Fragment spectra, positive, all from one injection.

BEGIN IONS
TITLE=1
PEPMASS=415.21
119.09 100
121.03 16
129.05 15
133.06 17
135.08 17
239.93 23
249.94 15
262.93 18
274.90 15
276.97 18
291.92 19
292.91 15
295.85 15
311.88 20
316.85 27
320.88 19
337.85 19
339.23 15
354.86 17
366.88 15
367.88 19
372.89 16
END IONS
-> Best ion formula, uncertain: C24H31O6+. A better scan would help confirm this. Observed at 5.6 min.

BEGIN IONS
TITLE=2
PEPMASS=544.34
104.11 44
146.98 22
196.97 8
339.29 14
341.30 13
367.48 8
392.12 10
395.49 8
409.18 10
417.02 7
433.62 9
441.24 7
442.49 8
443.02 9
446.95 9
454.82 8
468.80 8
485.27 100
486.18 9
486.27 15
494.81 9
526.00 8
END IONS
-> A weak lead: LPC 18:1, C26H52NO7P, [M+Na]+. A better scan would help confirm this. Observed at 6.4 min.

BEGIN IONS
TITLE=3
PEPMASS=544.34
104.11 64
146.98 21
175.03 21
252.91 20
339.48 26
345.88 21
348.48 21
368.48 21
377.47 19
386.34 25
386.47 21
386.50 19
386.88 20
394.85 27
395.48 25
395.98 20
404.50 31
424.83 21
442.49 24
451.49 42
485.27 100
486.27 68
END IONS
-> The ion is C26H52NNaO7P+. A better scan would help confirm this. Observed at 6.5 min.

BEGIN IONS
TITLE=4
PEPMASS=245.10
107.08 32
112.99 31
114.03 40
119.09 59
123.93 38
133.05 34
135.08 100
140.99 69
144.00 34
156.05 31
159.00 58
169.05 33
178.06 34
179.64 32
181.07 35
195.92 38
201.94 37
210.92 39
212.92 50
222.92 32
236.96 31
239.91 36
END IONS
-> Best ion formula, uncertain: C10H17N2O3S+. This spectrum alone may not be enough to confirm it. Observed at 5.4 min.

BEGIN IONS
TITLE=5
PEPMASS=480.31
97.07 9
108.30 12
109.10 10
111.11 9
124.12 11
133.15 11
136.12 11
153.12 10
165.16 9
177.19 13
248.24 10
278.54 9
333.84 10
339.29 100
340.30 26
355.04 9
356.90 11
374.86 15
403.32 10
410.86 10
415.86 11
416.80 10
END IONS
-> The ion is C23H47NO7P+. A better scan would help confirm this. Observed at 6.2 min.

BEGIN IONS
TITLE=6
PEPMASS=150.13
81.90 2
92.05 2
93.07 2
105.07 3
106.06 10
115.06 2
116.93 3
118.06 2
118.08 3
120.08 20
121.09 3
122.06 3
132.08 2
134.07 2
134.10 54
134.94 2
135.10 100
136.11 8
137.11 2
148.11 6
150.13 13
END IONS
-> The ion is C10H16N+. A better scan would help confirm this. Observed at 6.1 min.

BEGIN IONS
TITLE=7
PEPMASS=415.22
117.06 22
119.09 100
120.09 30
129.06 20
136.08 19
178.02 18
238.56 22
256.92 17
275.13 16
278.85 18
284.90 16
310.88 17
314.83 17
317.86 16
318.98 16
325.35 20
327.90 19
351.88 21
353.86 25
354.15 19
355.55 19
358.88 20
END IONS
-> Best ion formula, uncertain: C24H31O6+. A better scan would help confirm this. Observed at 5.5 min.

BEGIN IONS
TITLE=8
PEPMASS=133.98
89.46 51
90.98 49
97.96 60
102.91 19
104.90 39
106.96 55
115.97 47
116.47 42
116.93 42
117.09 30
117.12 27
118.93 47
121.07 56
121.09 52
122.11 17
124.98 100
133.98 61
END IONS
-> Likely inorganic or metal-containing ion. A better scan would help confirm this. Observed at 5.4 min.

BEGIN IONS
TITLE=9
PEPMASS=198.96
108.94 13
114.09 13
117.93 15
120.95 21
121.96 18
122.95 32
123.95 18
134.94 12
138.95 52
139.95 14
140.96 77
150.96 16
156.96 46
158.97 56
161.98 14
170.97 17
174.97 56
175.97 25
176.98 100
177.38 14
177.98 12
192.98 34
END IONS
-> Likely inorganic or metal-containing ion. A better scan would help confirm this. Observed at 5.5 min.

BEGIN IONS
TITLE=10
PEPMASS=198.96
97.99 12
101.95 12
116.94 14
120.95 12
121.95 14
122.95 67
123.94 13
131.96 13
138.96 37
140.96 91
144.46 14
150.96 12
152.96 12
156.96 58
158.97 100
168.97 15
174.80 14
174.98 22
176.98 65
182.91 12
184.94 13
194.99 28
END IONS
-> Likely inorganic or metal-containing ion. A better scan would help confirm this. Observed at 5.4 min.

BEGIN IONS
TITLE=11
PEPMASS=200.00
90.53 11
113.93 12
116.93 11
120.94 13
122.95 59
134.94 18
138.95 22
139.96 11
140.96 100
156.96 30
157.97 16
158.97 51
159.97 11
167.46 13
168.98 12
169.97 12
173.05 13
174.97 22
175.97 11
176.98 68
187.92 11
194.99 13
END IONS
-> Likely inorganic or metal-containing ion. A better scan would help confirm this. Observed at 5.9 min.

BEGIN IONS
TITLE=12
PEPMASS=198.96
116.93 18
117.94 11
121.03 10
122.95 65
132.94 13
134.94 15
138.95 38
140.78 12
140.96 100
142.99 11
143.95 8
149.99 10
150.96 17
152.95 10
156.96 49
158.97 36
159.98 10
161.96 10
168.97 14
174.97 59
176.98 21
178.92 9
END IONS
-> Likely inorganic or metal-containing ion. A better scan would help confirm this. Observed at 5.9 min.

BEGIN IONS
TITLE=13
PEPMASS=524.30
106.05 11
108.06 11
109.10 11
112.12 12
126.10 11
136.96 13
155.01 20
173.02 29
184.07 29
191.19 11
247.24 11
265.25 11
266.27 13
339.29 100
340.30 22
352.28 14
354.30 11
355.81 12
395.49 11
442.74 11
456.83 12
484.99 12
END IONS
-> Best ion formula, uncertain: C24H47NO9P+. A better scan would help confirm this. Observed at 6.3 min.

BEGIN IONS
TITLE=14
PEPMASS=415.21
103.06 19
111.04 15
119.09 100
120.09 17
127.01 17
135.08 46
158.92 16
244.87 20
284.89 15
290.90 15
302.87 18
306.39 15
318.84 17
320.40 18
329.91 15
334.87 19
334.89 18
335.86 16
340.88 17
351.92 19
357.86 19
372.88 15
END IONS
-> Best ion formula, uncertain: C24H31O6+. A better scan would help confirm this. Observed at 5.8 min.

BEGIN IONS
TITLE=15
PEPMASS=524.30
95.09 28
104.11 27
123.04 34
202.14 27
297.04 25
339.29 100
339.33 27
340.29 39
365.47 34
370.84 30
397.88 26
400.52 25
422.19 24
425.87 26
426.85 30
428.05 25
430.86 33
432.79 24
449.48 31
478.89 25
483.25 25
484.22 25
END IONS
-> Best ion formula, uncertain: C24H47NO9P+. A better scan would help confirm this. Observed at 6.2 min.

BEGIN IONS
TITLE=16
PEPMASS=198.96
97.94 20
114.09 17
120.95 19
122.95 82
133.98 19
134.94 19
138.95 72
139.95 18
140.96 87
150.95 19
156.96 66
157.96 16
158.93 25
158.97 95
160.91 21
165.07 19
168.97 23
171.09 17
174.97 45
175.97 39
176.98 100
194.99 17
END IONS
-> Likely inorganic or metal-containing ion. A better scan would help confirm this. Observed at 5.7 min.

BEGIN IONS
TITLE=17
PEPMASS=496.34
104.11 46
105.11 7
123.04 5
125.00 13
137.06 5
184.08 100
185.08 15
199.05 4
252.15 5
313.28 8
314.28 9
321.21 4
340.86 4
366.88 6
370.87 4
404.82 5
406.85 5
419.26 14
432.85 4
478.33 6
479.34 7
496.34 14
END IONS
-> The ion is C24H51NO7P+. A better scan would help confirm this. Observed at 6.3 min.

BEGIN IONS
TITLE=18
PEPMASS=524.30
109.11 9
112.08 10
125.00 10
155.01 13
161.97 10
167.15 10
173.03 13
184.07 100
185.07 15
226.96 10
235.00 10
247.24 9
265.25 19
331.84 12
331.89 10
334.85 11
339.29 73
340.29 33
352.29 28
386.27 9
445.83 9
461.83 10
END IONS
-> A weak lead: LPS 18:1, C24H46NO9P, [M+H]+. A better scan would help confirm this. Observed at 6.3 min.

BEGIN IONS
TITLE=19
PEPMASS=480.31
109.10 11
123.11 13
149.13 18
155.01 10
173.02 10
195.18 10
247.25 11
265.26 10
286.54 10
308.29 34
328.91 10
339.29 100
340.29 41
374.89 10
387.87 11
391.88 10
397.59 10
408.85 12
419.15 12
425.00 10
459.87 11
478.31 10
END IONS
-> The ion is C23H47NO7P+. A better scan would help confirm this. Observed at 6.3 min.

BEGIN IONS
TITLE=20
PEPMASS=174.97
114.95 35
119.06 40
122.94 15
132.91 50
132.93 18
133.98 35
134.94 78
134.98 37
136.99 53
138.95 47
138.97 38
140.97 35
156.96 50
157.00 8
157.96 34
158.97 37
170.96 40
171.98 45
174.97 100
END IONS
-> Best ion formula, uncertain: C2H7O5S2+. A better scan would help confirm this. Observed at 5.9 min.

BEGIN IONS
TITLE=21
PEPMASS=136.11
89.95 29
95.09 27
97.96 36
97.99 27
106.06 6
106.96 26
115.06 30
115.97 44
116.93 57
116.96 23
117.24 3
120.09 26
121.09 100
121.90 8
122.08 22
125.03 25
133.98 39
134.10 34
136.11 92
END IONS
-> Best ion formula, uncertain: C9H14N+. A better scan would help confirm this. Observed at 6.3 min.

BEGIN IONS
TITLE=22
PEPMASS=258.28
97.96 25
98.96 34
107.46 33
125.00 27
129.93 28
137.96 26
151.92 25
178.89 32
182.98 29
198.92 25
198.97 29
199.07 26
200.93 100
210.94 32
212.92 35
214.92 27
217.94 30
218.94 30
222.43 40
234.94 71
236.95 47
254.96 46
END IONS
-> Best ion formula, uncertain: C16H36NO+. A better scan would help confirm this. Observed at 6.4 min.

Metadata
Sample origin: Homo sapiens
Instrument: maXis
Preparation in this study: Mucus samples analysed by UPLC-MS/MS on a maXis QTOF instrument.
Material: lung mucus (sputum)
Data set: CF sinusitis samples
Tags: cystic fibrosis, sinusitis, sputum
